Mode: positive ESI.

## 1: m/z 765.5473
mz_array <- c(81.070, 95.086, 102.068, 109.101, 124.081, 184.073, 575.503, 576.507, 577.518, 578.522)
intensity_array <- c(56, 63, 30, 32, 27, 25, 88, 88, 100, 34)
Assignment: By mass alone: 109.101 C8H13+, 95.086 C7H11+, 81.070 C6H9+. No formula scored well. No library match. Retention 5.4 min.

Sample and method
Organism: Zea mays
Mass spectrometer: Q-Exactive
Preparation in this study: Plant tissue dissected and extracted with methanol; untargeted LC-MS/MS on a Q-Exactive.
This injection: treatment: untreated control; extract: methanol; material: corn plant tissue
Project: Corn-Bacillus Interaction V
Tags: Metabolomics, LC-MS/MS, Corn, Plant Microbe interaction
